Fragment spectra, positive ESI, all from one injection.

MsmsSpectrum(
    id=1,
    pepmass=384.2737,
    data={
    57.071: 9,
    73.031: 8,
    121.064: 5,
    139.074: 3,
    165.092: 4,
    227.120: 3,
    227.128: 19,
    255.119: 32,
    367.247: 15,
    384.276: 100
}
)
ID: Best ion formula, uncertain: C21H38NO5+. A better scan would help confirm this. Eluted at 0.9 min.
Annotated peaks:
m/z 384.276 C21H38NO5+ precursor
m/z 367.247 C21H35O5+ (NH3 lost)
m/z 227.128 C12H19O4+
m/z 121.064 C8H9O+
m/z 57.071 C4H9+

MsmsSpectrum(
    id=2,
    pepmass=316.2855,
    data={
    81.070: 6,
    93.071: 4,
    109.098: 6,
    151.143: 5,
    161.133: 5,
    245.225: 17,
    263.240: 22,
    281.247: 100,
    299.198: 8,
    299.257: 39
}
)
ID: C18H38NO3+; most likely C18H34O3 as [M+NH4]+. No structure assigned. A better scan would help confirm this. Eluted at 1.1 min.
Chance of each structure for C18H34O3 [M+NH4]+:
10-Oxooctadecanoic acid, CCCCCCCCC(=O)CCCCCCCCC(=O)O (14%)
FA 18:1+1O, CCCCCCCCC1OC1CCCCCCCC(=O)O (9%)
9-Oxooctadecanoic acid, CCCCCCCCCC(=O)CCCCCCCC(=O)O (7%)
8-oxo-octadecanoic acid, CCCCCCCCCCC(=O)CCCCCCC(=O)O (3%)
12-Oxooctadecanoic acid, CCCCCCC(=O)CCCCCCCCCCC(=O)O (3%)
not listed (64%)
Annotated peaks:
m/z 299.257 C18H35O3+ (NH3 lost)
m/z 281.247 C18H33O2+ (H2O + NH3 lost)
m/z 161.133 C12H17+
m/z 93.071 C7H9+
m/z 81.070 C6H9+

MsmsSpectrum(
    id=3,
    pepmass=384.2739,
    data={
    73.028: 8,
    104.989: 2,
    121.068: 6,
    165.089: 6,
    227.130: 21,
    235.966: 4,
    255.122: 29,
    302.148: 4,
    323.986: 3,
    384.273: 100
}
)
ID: Best ion formula, uncertain: C21H38NO5+. A better scan would help confirm this. Eluted at 1.2 min.

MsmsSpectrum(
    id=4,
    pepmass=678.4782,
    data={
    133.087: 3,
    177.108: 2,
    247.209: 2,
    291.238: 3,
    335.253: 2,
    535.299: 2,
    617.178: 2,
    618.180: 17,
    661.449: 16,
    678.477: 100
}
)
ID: Best ion formula, uncertain: C35H68NO11+. A better scan would help confirm this. Eluted at 1.2 min.

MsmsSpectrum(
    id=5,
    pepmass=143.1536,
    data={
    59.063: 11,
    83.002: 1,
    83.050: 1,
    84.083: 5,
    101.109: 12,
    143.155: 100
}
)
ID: Best ion formula, uncertain: C8H19N2+. The call may need more than this one scan. Eluted at 1.2 min.

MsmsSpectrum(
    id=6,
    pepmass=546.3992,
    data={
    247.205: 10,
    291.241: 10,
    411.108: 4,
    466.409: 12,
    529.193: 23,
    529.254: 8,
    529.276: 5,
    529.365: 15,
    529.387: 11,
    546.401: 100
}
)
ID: Best ion formula, uncertain: C29H56NO8+. A better scan would help confirm this. Eluted at 1.5 min.

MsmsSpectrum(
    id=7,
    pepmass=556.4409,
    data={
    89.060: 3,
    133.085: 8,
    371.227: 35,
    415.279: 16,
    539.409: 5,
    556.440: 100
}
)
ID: Tentatively Octaethylene glycol monododecyl ether, CCCCCCCCCCCCOCCOCCOCCOCCOCCOCCOCCOCCO or a related isomer (C28H58O9, [M+NH4]+). Class: Organooxygen compounds. Eluted at 1.5 min.
Chance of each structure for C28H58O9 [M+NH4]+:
Octaethylene glycol monododecyl ether, CCCCCCCCCCCCOCCOCCOCCOCCOCCOCCOCCOCCO (69%)
not listed (31%)
Annotated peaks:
m/z 556.440 C28H62NO9+ precursor
m/z 371.227 C16H35O9+
m/z 133.085 C6H13O3+
m/z 89.060 C4H9O2+

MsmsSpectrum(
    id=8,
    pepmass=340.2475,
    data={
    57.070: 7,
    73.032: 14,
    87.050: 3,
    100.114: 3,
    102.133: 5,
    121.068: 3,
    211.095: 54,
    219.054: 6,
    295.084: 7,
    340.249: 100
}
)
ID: Best ion formula, uncertain: C19H34NO4+. A better scan would help confirm this. Eluted at 2.3 min.

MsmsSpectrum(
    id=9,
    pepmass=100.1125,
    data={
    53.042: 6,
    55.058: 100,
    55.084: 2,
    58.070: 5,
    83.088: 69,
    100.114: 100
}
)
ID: Composition C6H14N+; not identified further. Eluted at 2.4 min.

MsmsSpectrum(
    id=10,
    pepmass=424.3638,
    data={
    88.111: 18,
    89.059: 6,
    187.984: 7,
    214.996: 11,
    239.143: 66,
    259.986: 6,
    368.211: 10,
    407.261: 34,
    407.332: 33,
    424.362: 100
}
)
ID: Best ion formula, uncertain: C22H50NO6+. A better scan would help confirm this. Eluted at 2.5 min.

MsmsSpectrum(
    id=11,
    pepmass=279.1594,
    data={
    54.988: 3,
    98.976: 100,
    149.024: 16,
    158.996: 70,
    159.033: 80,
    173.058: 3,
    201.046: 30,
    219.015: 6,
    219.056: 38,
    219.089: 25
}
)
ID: Probably not a sample metabolite as such: calcium adduct ion, CaC10H27N2O4+. Eluted at 2.6 min.

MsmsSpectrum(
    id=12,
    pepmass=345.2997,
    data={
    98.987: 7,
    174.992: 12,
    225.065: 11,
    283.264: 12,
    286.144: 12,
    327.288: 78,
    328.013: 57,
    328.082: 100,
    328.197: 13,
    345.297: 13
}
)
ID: Composition C20H41O4+; not identified further. Eluted at 3.0 min.

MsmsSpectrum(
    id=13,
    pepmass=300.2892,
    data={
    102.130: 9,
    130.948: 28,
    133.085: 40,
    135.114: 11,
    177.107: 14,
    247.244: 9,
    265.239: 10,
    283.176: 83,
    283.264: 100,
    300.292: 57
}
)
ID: Composition C18H38NO2+; not identified further. Eluted at 3.3 min.

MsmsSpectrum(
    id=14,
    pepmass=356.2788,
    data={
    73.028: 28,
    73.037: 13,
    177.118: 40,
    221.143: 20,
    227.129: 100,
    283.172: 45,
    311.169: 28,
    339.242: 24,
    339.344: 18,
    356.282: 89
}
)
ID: Best ion formula, uncertain: C20H38NO4+. Eluted at 4.6 min.

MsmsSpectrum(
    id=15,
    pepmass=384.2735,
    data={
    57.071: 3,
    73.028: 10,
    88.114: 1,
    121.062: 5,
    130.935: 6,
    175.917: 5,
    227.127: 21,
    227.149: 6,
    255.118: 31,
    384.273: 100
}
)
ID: Low-mass fragments fit 73.028 C3H5O2+, 57.071 C4H9+. Eluted at 4.6 min.

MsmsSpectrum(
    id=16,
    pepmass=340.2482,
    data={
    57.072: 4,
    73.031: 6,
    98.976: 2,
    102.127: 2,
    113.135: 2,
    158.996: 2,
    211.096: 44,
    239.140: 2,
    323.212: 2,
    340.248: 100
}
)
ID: Low-mass fragments fit 102.127 C6H16N+. Formula candidates: C19H34NO4+ 0.57. Eluted at 4.8 min.

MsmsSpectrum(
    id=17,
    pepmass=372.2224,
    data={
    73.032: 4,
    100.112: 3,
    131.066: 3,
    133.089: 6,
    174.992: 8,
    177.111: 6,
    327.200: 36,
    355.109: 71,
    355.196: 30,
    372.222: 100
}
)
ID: Best ion formula, uncertain: C15H34NO9+. A better scan would help confirm this. Eluted at 4.9 min.

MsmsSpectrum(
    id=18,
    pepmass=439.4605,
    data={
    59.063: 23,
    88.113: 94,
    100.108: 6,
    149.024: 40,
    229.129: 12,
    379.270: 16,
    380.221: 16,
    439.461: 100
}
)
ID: Composition C28H59N2O+; not identified further. A better scan would help confirm this. Eluted at 5.1 min.

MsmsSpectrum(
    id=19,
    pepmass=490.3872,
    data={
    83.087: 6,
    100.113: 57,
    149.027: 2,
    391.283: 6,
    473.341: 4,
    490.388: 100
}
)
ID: C30H52NO4+; most likely C30H51NO4 as [M+H]+. No structure assigned. Eluted at 6.7 min.
Annotated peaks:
m/z 490.388 C30H52NO4+ precursor
m/z 391.283 C24H39O4+ (C6H13N lost)
m/z 100.113 C6H14N+

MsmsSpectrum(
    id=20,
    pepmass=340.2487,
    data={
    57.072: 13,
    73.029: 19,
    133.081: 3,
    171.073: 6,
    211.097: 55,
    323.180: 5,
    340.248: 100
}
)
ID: Best ion formula, uncertain: C19H34NO4+. Eluted at 6.8 min.
Annotated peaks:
m/z 340.248 C19H34NO4+ precursor
m/z 211.097 C11H15O4+
m/z 73.029 C3H5O2+

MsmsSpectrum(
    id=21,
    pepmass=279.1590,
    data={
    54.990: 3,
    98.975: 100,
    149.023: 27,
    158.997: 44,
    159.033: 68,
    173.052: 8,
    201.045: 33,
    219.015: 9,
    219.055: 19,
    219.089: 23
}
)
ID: Probably not a sample metabolite as such: calcium adduct ion, CaC10H27N2O4+. Eluted at 7.0 min.

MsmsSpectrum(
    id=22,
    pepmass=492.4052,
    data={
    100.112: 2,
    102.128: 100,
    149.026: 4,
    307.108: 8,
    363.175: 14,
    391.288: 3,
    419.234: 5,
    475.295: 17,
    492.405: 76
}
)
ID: Low-mass fragments fit 102.128 C6H16N+. Formula candidates: C30H54NO4+ 0.21. Eluted at 8.1 min.

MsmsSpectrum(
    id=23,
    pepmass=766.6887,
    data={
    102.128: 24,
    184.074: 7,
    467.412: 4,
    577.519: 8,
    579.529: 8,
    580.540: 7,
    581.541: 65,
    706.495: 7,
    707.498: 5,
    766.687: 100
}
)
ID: Best ion formula, uncertain: C47H92NO6+. Eluted at 8.8 min.
Annotated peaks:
m/z 766.687 C47H92NO6+ precursor
m/z 577.519 C37H69O4+
m/z 467.412 C29H55O4+
m/z 184.074 C9H12O4+•

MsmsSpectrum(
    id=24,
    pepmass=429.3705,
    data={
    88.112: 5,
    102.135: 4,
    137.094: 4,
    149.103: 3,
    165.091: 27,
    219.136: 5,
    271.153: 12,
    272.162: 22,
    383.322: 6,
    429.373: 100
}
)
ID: Best ion formula, uncertain: C29H49O2+. Possibly formed in the source. Eluted at 10.9 min.

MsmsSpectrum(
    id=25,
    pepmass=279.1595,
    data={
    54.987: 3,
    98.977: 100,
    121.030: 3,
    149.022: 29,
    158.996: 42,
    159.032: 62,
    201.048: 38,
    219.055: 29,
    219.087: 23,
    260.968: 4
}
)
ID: Probably not a sample metabolite as such: calcium adduct ion, CaC10H27N2O4+. Eluted at 11.2 min.

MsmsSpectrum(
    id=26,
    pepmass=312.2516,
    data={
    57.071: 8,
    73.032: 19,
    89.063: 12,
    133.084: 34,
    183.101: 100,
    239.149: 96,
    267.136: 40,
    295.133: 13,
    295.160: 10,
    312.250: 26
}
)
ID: Tentatively NP-40, CC(C)(C)CC(C)(C)c1ccc(OCCOCCO)cc1 or a related isomer (C18H30O3, [M+NH4]+). Eluted at 11.4 min.

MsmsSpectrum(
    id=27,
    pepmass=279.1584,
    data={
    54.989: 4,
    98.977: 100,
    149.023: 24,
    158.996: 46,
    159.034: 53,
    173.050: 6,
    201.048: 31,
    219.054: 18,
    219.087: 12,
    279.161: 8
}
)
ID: Probably not a sample metabolite as such: calcium adduct ion, CaC10H27N2O4+. Eluted at 11.5 min.

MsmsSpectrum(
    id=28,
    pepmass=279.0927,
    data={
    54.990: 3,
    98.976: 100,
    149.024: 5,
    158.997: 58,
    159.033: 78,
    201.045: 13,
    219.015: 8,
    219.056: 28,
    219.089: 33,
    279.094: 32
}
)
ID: Likely metal adduct ion. Eluted at 18.0 min.

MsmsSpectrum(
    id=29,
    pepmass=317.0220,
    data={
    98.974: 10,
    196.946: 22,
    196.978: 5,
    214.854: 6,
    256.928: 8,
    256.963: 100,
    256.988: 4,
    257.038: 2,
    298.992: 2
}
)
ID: Likely inorganic or metal-containing ion. Eluted at 18.1 min.

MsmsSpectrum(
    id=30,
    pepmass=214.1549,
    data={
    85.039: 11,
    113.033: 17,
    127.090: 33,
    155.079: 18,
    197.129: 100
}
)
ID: Best ion formula, uncertain: C10H20N3O2+. The call may need more than this one scan. Eluted at 18.1 min.
Annotated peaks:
m/z 197.129 C10H17N2O2+ (NH3 lost)
m/z 85.039 C3H5N2O+

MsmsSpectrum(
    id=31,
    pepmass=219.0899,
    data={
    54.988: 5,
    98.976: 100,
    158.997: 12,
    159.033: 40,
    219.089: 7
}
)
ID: Likely metal adduct ion. Eluted at 18.2 min.

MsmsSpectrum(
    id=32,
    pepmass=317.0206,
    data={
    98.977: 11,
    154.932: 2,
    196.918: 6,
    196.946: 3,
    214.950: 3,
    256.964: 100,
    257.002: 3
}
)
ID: Likely inorganic or metal-containing ion. Eluted at 18.5 min.

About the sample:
Sample origin: Homo sapiens
Method: QTOF positive mode
Material: subcutaneous adipose tissue
Treatment: one hour after acute exercise
Project: Metabolomics Workbench ST000777 - GNPS - Metabolic Adaptations to Chronic and Acute Exercise in Overweight Adults (ATX-Study) preliminary data
Accession: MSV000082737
